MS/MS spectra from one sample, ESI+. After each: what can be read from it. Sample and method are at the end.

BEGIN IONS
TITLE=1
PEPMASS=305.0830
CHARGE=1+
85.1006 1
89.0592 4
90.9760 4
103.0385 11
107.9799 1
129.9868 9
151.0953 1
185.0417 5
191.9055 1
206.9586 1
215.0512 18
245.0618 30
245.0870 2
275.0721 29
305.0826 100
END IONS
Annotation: Tentative composition C10H18NaO9+. Retention time: 6.1 min.
Fragment ions: m/z 305.0826 C10H18NaO9+ (precursor) | m/z 275.0721 C9H16NaO8+ (CH2O lost) | m/z 245.0618 C8H14NaO7+ (C2H4O2 lost) | m/z 215.0512 C7H12NaO6+ (C3H6O3 lost) | m/z 185.0417 C6H10NaO5+ | m/z 103.0385 C4H7O3+ | m/z 89.0592 C4H9O2+

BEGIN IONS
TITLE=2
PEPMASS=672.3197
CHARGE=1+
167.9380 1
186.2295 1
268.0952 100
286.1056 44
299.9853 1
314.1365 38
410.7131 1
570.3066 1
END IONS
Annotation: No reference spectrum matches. Tentative formulas, best first: C32H50NO14+, score 0.44. Retention time: 5.6 min.

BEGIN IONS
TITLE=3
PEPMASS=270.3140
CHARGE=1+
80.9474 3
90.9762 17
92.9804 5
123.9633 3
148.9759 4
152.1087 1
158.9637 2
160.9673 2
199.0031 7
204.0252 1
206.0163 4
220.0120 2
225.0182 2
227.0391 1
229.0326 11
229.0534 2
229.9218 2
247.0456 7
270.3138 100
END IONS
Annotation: Tentative composition C18H40N+. Retention time: 8.1 min.

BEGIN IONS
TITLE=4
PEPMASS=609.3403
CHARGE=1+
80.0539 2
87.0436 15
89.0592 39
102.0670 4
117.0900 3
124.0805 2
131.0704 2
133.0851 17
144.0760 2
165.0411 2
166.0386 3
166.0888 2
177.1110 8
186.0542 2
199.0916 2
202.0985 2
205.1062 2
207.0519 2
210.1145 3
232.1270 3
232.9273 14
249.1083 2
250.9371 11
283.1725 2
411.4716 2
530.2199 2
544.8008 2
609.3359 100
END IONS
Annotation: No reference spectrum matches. No formula scored well. Retention time: 8.1 min.

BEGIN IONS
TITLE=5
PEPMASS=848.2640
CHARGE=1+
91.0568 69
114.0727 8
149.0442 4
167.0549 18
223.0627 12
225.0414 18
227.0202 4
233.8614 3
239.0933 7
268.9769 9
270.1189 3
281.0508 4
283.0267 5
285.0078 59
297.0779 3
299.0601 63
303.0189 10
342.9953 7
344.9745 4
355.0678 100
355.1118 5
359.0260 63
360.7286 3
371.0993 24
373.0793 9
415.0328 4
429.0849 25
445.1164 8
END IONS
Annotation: Reads as siloxane background ion. Retention time: 7.2 min.

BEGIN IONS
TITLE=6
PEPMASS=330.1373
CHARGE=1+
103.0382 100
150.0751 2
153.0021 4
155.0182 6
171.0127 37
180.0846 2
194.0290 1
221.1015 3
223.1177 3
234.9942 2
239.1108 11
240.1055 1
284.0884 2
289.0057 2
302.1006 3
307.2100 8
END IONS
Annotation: Tentative composition C11H24NO10+. This ion alone may not settle the call. Retention time: 6.1 min.
Fragment ions: m/z 239.1108 C9H19O7+ (C2H5NO3 lost) | m/z 171.0127 C3H7O8+ | m/z 155.0182 C3H7O7+ | m/z 103.0382 C4H7O3+

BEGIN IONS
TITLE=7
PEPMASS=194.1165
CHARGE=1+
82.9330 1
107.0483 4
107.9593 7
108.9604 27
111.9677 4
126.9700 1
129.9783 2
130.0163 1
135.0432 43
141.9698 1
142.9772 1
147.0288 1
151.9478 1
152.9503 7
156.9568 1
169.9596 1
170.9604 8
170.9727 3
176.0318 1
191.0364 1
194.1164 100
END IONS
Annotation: Ion formula C11H16NO2+; adduct and structure open. Retention time: 3.6 min.

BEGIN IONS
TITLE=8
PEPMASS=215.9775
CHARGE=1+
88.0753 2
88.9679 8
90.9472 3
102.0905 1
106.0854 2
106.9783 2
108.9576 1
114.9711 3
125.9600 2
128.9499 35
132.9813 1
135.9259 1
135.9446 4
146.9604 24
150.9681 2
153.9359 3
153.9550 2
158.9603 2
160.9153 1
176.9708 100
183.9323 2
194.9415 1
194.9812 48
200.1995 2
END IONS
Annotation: Reads as inorganic or metal-containing ion. Retention time: 3.3 min.

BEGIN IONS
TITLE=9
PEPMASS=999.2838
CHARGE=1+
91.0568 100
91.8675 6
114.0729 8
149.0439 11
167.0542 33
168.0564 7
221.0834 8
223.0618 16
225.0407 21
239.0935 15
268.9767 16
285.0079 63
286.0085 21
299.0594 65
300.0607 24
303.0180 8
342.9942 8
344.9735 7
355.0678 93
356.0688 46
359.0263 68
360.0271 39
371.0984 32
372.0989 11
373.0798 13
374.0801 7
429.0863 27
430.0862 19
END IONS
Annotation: Reads as siloxane background ion. Retention time: 7.6 min.

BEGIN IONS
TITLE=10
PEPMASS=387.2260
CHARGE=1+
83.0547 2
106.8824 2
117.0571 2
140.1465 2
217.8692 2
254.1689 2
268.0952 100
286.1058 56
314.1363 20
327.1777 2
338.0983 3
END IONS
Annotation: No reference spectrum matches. Tentative formulas, best first: C22H31N2O4+, score 0.19. Retention time: 5.6 min.

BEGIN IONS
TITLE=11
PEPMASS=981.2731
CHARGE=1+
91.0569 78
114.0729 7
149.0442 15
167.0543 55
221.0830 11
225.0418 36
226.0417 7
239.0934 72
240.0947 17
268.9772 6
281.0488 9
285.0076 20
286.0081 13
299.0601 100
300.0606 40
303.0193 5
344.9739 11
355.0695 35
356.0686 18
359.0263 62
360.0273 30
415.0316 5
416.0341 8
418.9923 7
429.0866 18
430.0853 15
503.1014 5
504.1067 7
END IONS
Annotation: Reads as siloxane background ion. Retention time: 7.6 min.

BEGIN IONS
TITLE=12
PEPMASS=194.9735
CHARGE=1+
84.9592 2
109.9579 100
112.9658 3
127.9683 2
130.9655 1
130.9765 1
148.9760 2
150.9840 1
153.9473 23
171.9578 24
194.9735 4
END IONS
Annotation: Reads as inorganic or metal-containing ion. Retention time: 8.2 min.

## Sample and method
Instrument: Q Exactive
Study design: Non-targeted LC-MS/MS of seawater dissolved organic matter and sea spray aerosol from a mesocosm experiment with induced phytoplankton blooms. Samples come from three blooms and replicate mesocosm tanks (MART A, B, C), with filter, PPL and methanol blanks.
Run type: pooled QC
Data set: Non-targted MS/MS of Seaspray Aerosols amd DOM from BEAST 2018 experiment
Tags: DOM, Seaspray, Aerosol
